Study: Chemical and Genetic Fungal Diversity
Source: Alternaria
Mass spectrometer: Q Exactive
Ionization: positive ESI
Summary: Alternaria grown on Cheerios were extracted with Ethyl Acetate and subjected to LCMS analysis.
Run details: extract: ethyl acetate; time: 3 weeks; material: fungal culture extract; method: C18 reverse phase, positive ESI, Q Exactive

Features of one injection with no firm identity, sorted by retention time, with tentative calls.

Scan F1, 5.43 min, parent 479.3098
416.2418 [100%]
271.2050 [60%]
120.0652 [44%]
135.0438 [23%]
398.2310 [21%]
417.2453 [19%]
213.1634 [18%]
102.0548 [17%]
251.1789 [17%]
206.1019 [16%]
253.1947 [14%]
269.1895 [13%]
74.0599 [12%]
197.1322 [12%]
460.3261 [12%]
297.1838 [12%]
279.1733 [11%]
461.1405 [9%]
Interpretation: Formula candidates: C26H43N2O6+, score 0.37. Fragments with one fitting formula: 120.0652 C4H10NO3+, 102.0548 C4H8NO2+, 74.0599 C3H8NO+.

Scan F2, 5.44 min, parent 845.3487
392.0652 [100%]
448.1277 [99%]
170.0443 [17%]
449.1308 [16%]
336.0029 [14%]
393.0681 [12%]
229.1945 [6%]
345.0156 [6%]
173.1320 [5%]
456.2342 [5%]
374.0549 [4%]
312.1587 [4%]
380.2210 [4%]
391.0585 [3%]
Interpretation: Fragments with one fitting formula: 173.1320 C13H17+, 170.0443 C7H8NO4+.

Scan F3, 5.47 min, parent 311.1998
311.1994 [100%] C21H27O2+ (precursor)
275.2007 [17%]
187.1476 [17%] C14H19+
107.0853 [16%] C8H11+
170.0443 [16%]
133.1008 [15%] C10H13+
293.1886 [14%] C21H25O+
83.0853 [14%] C6H11+
145.1008 [14%] C11H13+
163.1112 [13%] C11H15O+
71.0854 [13%] C5H11+
199.1477 [13%] C15H19+
159.1163 [12%] C12H15+
99.0802 [12%] C6H11O+
161.0956 [11%] C11H13O+
255.1377 [11%] C17H19O2+
135.1164 [10%] C10H15+
95.0853 [10%] C7H11+
Interpretation: The ion is C21H27O2+.

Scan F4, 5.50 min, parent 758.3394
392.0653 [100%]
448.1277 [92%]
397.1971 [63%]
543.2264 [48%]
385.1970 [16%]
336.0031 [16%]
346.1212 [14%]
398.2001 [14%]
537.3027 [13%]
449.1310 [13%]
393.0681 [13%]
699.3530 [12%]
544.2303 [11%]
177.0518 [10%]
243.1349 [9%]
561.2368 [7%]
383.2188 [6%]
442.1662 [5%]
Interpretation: Formula candidates: C43H49N3NaO8+, score 0.09.

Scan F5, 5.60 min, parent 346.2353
109.1009 [100%] C8H13+
110.1042 [79%]
95.0489 [23%] C6H7O+
67.0542 [22%] C5H7+
111.1075 [21%]
123.0437 [18%] C7H7O2+
96.0522 [13%]
124.0471 [13%]
107.0853 [11%] C8H11+
81.0697 [11%] C6H9+
68.0575 [10%]
145.1009 [9%] C11H13+
133.1008 [9%] C10H13+
147.1166 [9%] C11H15+
148.1198 [9%]
327.2224 [9%]
313.2061 [9%]
119.0852 [8%] C9H11+
Interpretation: Ion formula probably C21H32NO3+.

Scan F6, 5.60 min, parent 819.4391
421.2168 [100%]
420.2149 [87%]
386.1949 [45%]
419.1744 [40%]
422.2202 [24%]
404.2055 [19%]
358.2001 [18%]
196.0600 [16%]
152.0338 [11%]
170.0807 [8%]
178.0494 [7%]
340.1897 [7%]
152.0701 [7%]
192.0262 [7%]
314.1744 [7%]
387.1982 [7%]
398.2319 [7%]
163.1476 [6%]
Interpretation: Fragments with one fitting formula: 170.0807 C8H12NO3+, 163.1476 C12H19+, 152.0701 C8H10NO2+.

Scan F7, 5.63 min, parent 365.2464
365.2465 [100%] C25H33O2+ (precursor)
198.1120 [61%]
347.2362 [44%] C25H31O+
319.2410 [32%] C24H31+
95.0853 [18%] C7H11+
168.1016 [12%]
133.1008 [10%] C10H13+
147.1165 [9%] C11H15+
185.1320 [8%] C14H17+
109.1009 [8%] C8H13+
81.0697 [7%] C6H9+
135.1165 [7%] C10H15+
107.0853 [7%] C8H11+
348.2392 [7%]
225.1630 [6%] C17H21+
199.1138 [6%]
93.0696 [6%] C7H9+
229.1217 [6%] C15H17O2+
Interpretation: Ion formula probably C25H33O2+.

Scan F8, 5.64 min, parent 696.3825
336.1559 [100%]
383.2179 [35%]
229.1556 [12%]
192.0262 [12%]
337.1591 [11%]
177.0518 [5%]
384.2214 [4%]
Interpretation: Formula candidates: C34H60NNaO10P+, score 0.28.

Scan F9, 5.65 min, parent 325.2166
325.2149 [100%] C22H29O2+ (precursor)
293.1891 [39%] C21H25O+
265.1943 [15%] C20H25+
209.1320 [14%] C16H17+
251.1422 [14%] C18H19O+
275.1784 [11%] C21H23+
251.1787 [10%] C19H23+
185.1319 [8%] C14H17+
237.1269 [8%] C17H17O+
223.1474 [8%] C17H19+
255.1371 [8%] C17H19O2+
195.1165 [7%] C15H15+
183.1164 [7%] C14H15+
239.1789 [6%] C18H23+
307.2317 [6%]
233.1319 [6%]
81.0697 [6%] C6H9+
145.1007 [5%] C11H13+
Interpretation: Ion formula probably C22H29O2+.

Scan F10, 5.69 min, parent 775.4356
399.2129 [100%] C22H32NaO5+
245.1506 [20%] C14H22NaO2+
400.2162 [15%]
177.0518 [14%] C8H10NaO3+
Interpretation: Ion C44H64NaO10+, likely [2M+Na]+ of C22H32O5; structure open. Likely class: Prenol lipids. This ion alone may not settle the call.

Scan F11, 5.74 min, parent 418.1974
418.1975 [100%] C24H29NNaO4+ (precursor)
119.0853 [52%] C9H11+
120.0886 [34%]
388.1870 [34%] C23H27NNaO3+
363.1120 [28%]
192.0263 [26%] C7H7NNaO4+
362.1038 [18%]
267.1714 [15%] C17H24NaO+
134.0960 [10%] C9H12N+
121.0920 [9%]
175.0236 [7%] C7H6NNaO3+•
324.1245 [6%]
389.1911 [5%]
188.0547 [4%]
190.0110 [4%] C7H5NNaO4+
320.1238 [4%] C18H19NNaO3+
143.0812 [4%]
400.1863 [4%] C24H27NNaO3+
Interpretation: Ion formula probably C24H29NNaO4+. This ion alone may not settle the call.

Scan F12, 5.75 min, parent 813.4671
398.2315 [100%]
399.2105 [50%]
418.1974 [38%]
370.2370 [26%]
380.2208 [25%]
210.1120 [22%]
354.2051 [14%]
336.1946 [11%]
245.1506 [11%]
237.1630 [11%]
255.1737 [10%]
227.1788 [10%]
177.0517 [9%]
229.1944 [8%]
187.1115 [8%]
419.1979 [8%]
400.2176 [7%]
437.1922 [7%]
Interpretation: No confident match or formula.

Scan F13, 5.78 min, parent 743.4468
383.2180 [100%] C22H32NaO4+
229.1556 [38%] C14H22NaO+
177.0517 [17%] C8H10NaO3+
384.2213 [14%]
230.1589 [3%]
Interpretation: Ion formula probably C44H64NaO8+.

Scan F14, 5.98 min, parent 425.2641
425.2642 [100%] C25H38NaO4+ (precursor)
367.2621 [36%] C25H35O2+
95.0853 [16%] C7H11+
385.2730 [16%] C25H37O3+
81.0697 [16%] C6H9+
407.2537 [13%] C25H36NaO3+
339.2670 [9%] C24H35O+
67.0542 [9%] C5H7+
107.0853 [9%] C8H11+
109.1009 [8%] C8H13+
109.0645 [7%] C7H9O+
93.0697 [7%] C7H9+
69.0698 [7%] C5H9+
121.1008 [7%]
227.1426 [7%] C16H19O+
135.1165 [6%] C10H15+
383.2180 [6%] C22H32NaO4+
173.0956 [6%] C12H13O+
Interpretation: Ion C25H38NaO4+, likely [M+Na]+ of C25H38O4; structure open.
Ranked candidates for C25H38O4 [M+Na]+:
  Oxprenoate, CCCC1CC2=CC(=O)CCC2(C)C2CCC3(C)C(CCC3(O)CCC(=O)O)C12 0.21
  CC(C)=CC1CC(C)C2(CCC3(C)CC4C5C(=CCC32)COC5(O)CC4(C)O)O1 0.12
  Drophiobolin A, CC1=CC(=O)C2C(C=O)=CCC3C(C)(CCC3(O)C(C)CCCC(C)(C)O)CC12 0.09
  CC(C)=CC1CC(C)C2(CCC3(C)CC4C5C(=CCC32)C(O)OC5CC4(C)O)O1 0.08
  CC(C)=CC1CC(C)C2(CCC3(C)CC4C(C(=O)CC4(C)O)C(CO)=CCC32)O1 (in silico) 0.03
  other 0.47

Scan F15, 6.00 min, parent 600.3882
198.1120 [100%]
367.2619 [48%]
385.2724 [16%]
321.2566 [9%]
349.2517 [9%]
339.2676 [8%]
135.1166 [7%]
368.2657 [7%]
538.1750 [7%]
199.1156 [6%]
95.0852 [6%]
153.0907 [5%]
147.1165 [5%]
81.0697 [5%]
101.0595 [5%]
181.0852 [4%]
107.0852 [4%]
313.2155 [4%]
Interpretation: Formula candidates: C35H54NO7+, score 0.72. If C35H54NO7+: assigned ions: 385.2724 C25H37O3+, 367.2619 C25H35O2+, 349.2517 C25H33O+, 339.2676 C24H35O+, 321.2566 C24H33+, 198.1120 C10H16NO3+, 181.0852 C10H13O3+, 153.0907 C9H13O2+, 147.1165 C11H15+, 135.1166 C10H15+, 101.0595 C5H9O2+, 95.0852 C7H11+, 81.0697 C6H9+.

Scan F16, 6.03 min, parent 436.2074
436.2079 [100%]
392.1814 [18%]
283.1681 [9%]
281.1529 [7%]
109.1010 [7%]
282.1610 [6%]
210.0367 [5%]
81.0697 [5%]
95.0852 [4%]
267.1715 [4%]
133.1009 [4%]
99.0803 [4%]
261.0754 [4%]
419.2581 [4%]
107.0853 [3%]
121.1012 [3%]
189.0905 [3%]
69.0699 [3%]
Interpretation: Formula candidates: C22H34N3O2S2+, score 0.14. Fragments with one fitting formula: 133.1009 C10H13+, 109.1010 C8H13+, 107.0853 C8H11+, 99.0803 C6H11O+, 95.0852 C7H11+, 81.0697 C6H9+, 69.0699 C5H9+.

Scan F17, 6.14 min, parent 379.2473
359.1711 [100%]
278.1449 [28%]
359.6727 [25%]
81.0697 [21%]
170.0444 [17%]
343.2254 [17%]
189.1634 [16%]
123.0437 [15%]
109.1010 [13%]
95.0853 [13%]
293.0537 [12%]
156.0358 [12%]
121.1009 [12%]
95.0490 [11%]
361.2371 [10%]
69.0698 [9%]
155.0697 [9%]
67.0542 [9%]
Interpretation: Ion C22H35O5+, likely [M+H]+ of C22H34O5; structure open. Much of the strong signal is not assigned to this ion.

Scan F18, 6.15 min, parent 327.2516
74.0599 [100%]
95.0853 [92%] C7H11+
253.9977 [90%]
81.0697 [81%] C6H9+
107.0854 [72%] C8H11+
93.0697 [62%] C7H9+
121.1009 [59%]
277.2162 [56%] C18H29O2+
69.0698 [55%] C5H9+
272.0088 [52%]
135.1165 [51%] C10H15+
62.0601 [47%]
109.1008 [45%] C8H13+
173.1320 [45%] C13H17+
67.0542 [44%] C5H7+
309.1845 [40%]
133.1010 [39%] C10H13+
145.1008 [39%] C11H13+
Interpretation: Ion C19H35O4+, likely [M+H]+ of C19H34O4; structure open.

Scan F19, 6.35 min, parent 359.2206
60.0445 [100%]
282.2784 [68%]
300.2889 [56%]
95.0489 [45%] C6H7O+
359.2199 [36%] C22H31O4+ (precursor)
109.1009 [25%] C8H13+
187.1478 [24%] C14H19+
263.1626 [24%] C16H23O3+
123.0437 [22%] C7H7O2+
95.0853 [21%] C7H11+
231.1375 [20%] C15H19O2+
145.1008 [19%] C11H13+
81.0697 [19%] C6H9+
235.1319 [18%] C14H19O3+
203.1425 [17%] C14H19O+
155.0699 [17%] C8H11O3+
107.0853 [17%] C8H11+
341.2092 [16%] C22H29O3+
Interpretation: Ion C22H31O4+, likely [M+H]+ of C22H30O4; structure open.

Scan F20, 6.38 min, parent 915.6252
332.1958 [100%] C18H26N3O3+
86.0962 [66%] C5H12N+
227.1748 [62%] C12H23N2O2+
445.2796 [49%]
199.1800 [43%] C11H23N2O+
558.3627 [26%]
915.6235 [24%] C48H83N8O9+ (precursor)
304.2010 [23%] C17H26N3O2+
340.2581 [21%] C18H34N3O3+
267.2424 [20%] C16H31N2O+
784.5299 [18%] C42H70N7O7+
671.4470 [18%] C36H59N6O6+
261.1591 [16%] C15H21N2O2+
295.2371 [15%] C17H31N2O2+
802.5407 [15%] C42H72N7O8+
154.1586 [14%] C10H20N+
417.2853 [13%] C23H37N4O3+
223.1434 [13%] C12H19N2O2+
Interpretation: Ion C48H83N8O9+, likely [M+H]+ of C48H82N8O9; structure open.

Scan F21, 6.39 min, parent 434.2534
251.1788 [100%] C19H23+
378.0499 [64%]
273.2127 [59%]
398.2316 [56%] C24H32NO4+
201.1633 [50%] C15H21+
279.1736 [49%]
415.3104 [45%]
272.2084 [41%]
271.2052 [39%] C19H27O+
253.1947 [37%] C19H25+
120.0653 [35%] C4H10NO3+
81.0696 [33%] C6H9+
105.0697 [33%] C8H9+
269.1893 [32%] C19H25O+
257.1894 [30%] C18H25O+
173.1325 [29%] C13H17+
102.0548 [28%] C4H8NO2+
109.1010 [28%] C8H13+
Interpretation: Ion formula probably C24H36NO6+.

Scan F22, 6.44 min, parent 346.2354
109.1009 [100%] C8H13+
60.0445 [92%]
110.1042 [79%]
88.0755 [72%]
301.2921 [35%]
283.2818 [33%]
67.0542 [23%] C5H7+
95.0489 [22%] C6H7O+
111.1076 [19%]
89.0787 [19%]
123.0437 [16%] C7H7O2+
96.0522 [13%]
124.0471 [12%]
81.0697 [12%] C6H9+
107.0852 [11%] C8H11+
61.0478 [11%]
68.0575 [10%]
295.1958 [10%]
Interpretation: Ion formula probably C21H32NO3+.

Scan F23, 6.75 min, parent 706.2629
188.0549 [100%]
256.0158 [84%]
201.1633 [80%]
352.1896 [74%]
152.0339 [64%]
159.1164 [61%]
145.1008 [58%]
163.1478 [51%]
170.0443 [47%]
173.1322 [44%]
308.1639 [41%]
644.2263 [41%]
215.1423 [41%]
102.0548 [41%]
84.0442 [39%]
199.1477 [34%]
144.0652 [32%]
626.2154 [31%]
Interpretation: Fragments with one fitting formula: 173.1322 C13H17+, 170.0443 C7H8NO4+, 163.1478 C12H19+, 159.1164 C12H15+, 145.1008 C11H13+, 144.0652 C6H10NO3+, 102.0548 C4H8NO2+, 84.0442 C4H6NO+. Possible markers: 84.0442 (glutamate or glutamine fragment).

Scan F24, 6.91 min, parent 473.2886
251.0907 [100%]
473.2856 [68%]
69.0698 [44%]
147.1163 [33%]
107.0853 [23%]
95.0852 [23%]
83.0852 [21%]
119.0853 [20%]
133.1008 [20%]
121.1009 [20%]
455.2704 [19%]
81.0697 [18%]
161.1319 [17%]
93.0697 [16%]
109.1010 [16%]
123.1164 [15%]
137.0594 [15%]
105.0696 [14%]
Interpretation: Formula candidates: C28H41O6+, score 0.85. If C28H41O6+: fragments: 251.0907 C13H15O5+, 161.1319 C12H17+, 147.1163 C11H15+, 137.0594 C8H9O2+, 133.1008 C10H13+, 123.1164 C9H15+, 119.0853 C9H11+, 109.1010 C8H13+, 107.0853 C8H11+, 105.0696 C8H9+, 95.0852 C7H11+, 93.0697 C7H9+, 83.0852 C6H11+, 81.0697 C6H9+, 69.0698 C5H9+.

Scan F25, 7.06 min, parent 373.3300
83.0853 [100%] C6H11+
97.1010 [94%] C7H13+
69.0698 [88%] C5H9+
95.0853 [77%] C7H11+
81.0697 [71%] C6H9+
57.0700 [67%] C4H9+
109.1009 [62%] C8H13+
71.0854 [59%] C5H11+
111.1165 [57%] C8H15+
175.1477 [48%] C13H19+
123.1165 [43%] C9H15+
85.1009 [38%] C6H13+
55.0544 [31%] C4H7+
137.1322 [29%] C10H17+
107.0852 [24%] C8H11+
149.1322 [24%] C11H17+
135.1165 [22%] C10H15+
125.1322 [22%] C9H17+
Interpretation: [M+H]+ of C22H44O4; a weak lead is 11,14-dihydroxydocosanoic acid, CCCCCCCCC(O)CCC(O)CCCCCCCCCC(=O)O or something close to it.
